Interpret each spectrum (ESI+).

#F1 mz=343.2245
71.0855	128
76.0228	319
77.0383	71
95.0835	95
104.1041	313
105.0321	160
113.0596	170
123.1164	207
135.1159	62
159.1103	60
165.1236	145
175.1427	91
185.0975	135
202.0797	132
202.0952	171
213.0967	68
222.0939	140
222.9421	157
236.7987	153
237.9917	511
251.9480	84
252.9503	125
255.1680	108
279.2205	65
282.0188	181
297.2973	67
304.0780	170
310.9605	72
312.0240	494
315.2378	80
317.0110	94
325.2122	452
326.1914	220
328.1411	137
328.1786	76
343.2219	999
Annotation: Ion formula probably C20H32NaO3+. Some main peaks are unassigned, so the spectrum may be mixed. Retention 2917 s.

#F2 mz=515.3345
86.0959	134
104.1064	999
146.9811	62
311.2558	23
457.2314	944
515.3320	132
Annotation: Fragments with one fitting formula: 104.1064 C5H14NO+, 86.0959 C5H12N+. Possible markers: 104.1064 (choline). Retention 2931 s.

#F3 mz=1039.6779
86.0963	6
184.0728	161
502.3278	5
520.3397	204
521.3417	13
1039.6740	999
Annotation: Ion formula probably C52H101N2O14P2+. Retention 2944 s.

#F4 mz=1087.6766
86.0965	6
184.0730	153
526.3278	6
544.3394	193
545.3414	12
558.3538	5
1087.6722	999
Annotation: Ion formula C56H101N2O14P2+; adduct and structure open. Retention 2955 s.

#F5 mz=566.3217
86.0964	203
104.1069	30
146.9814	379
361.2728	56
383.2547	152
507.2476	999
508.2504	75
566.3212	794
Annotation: Probably LPC 20:4, C28H50NO7P, as [M+Na]+. Retention 2956 s.
Peak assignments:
566.3212 C28H50NNaO7P+ precursor
507.2476 C25H41NaO7P+ (C3H9N lost)
361.2728 C23H37O3+
146.9814 C2H5NaO4P+
86.0964 C5H12N+

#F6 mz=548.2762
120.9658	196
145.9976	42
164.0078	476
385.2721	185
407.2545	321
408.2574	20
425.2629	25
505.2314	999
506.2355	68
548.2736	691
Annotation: Tentatively the lipid LPE 22:6 (C27H44NO7P, [M+Na]+). Retention 2968 s.
Peak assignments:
548.2736 C27H44NNaO7P+ precursor
505.2314 C25H39NaO7P+ (C2H5N lost)
407.2545 C25H36NaO3+
164.0078 C2H8NNaO4P+
145.9976 C2H6NNaO3P+

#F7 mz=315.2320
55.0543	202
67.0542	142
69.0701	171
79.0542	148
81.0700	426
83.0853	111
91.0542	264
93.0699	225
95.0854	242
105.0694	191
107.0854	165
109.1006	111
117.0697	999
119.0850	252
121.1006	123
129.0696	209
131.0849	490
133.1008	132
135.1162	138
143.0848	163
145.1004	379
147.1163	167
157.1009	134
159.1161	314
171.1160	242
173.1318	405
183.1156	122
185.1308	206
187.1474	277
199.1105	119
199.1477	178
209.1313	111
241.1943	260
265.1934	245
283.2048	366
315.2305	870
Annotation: Tentatively the lipid FA 20:5;O methyl ester (C21H32O3, [M+H-H2O]+). Retention 2971 s.
Peak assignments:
315.2305 C21H31O2+ precursor
283.2048 C20H27O+ (CH4O lost)
265.1934 C20H25+ (CH6O2 lost)
241.1943 C18H25+ (C3H6O2 lost)
199.1477 C15H19+
199.1105 C14H15O+
187.1474 C14H19+
183.1156 C14H15+
173.1318 C13H17+
171.1160 C13H15+
159.1161 C12H15+
157.1009 C12H13+
147.1163 C11H15+
145.1004 C11H13+
143.0848 C11H11+
135.1162 C10H15+
133.1008 C10H13+
131.0849 C10H11+
129.0696 C10H9+
121.1006 C9H13+
119.0850 C9H11+
117.0697 C9H9+
109.1006 C8H13+
107.0854 C8H11+
105.0694 C8H9+
95.0854 C7H11+
93.0699 C7H9+
91.0542 C7H7+
83.0853 C6H11+
81.0700 C6H9+
79.0542 C6H7+
69.0701 C5H9+
67.0542 C5H7+
55.0543 C4H7+

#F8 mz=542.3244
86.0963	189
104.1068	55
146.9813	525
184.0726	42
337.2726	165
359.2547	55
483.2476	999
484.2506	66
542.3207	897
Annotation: C26H50NNaO7P+; most likely C26H50NO7P as [M+Na]+. No structure assigned. Likely class: Glycerophospholipids. Retention 2976 s.
Peak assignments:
542.3207 C26H50NNaO7P+ precursor
483.2476 C23H41NaO7P+ (C3H9N lost)
359.2547 C21H36NaO3+
337.2726 C21H37O3+
146.9813 C2H5NaO4P+
104.1068 C5H14NO+
86.0963 C5H12N+

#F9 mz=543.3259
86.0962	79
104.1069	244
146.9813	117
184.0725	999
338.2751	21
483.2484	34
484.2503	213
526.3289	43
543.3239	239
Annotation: Ion formula C26H50NNaO7P+; adduct and structure open. Likely class: Glycerophospholipids. What was isolated is the M+1 isotope of that ion. Retention 2978 s.

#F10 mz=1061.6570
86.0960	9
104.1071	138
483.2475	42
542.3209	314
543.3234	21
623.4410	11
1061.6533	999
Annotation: Ion formula C52H100N2NaO14P2+; adduct and structure open. Retention 2987 s.

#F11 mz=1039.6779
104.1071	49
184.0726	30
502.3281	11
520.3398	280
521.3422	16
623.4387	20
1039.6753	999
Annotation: Ion formula probably C52H101N2O14P2+. Retention 2988 s.

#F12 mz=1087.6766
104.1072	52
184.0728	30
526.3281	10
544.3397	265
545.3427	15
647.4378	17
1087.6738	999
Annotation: Ion formula C56H101N2O14P2+; adduct and structure open. Retention 2994 s.

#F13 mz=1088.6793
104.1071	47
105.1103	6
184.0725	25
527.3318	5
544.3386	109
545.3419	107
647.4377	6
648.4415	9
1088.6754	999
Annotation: Ion formula probably C56H101N2O14P2+. What was isolated is the M+1 isotope of that ion. Retention 2997 s.

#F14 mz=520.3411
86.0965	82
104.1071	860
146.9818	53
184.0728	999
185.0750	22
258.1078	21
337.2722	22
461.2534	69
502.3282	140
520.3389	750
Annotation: Probably LPC 18:2, C26H50NO7P, as [M+H]+. Retention 3011 s.
Peak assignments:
520.3389 C26H51NO7P+ precursor
502.3282 C26H49NO6P+ (H2O lost)
184.0728 C5H15NO4P+
104.1071 C5H14NO+
86.0965 C5H12N+

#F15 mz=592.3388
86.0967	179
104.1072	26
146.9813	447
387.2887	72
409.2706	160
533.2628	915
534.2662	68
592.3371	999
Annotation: Probably LPC 22:5, C30H52NO7P, as [M+Na]+. Retention 3023 s.
Peak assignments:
592.3371 C30H52NNaO7P+ precursor
533.2628 C27H43NaO7P+ (C3H9N lost)
387.2887 C25H39O3+
146.9813 C2H5NaO4P+
86.0967 C5H12N+

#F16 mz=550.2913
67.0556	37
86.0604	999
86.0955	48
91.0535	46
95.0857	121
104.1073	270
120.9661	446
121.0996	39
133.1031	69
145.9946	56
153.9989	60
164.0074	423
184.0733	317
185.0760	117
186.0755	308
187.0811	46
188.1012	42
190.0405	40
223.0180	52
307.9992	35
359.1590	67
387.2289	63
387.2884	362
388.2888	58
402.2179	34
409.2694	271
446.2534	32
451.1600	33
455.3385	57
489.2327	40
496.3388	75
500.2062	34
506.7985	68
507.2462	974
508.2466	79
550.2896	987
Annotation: Ion formula probably C27H46NNaO7P+. Retention 3028 s.
Peak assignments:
550.2896 C27H46NNaO7P+ precursor
507.2462 C25H41NaO7P+ (C2H5N lost)
409.2694 C25H38NaO3+
387.2884 C25H39O3+
359.1590 C15H29NaO6P+
186.0755 C8H12NO4+
164.0074 C2H8NNaO4P+
104.1073 C5H14NO+
95.0857 C7H11+
91.0535 C7H7+
86.0955 C5H12N+
86.0604 C4H8NO+

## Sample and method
Species: Homo sapiens
MS platform: 6545 Q-TOF LC/MS
Study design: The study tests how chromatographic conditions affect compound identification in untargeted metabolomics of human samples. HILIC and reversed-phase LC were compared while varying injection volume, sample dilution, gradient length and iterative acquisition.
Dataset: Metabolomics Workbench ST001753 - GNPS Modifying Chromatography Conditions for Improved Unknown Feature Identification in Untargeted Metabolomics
Tags: GNPS
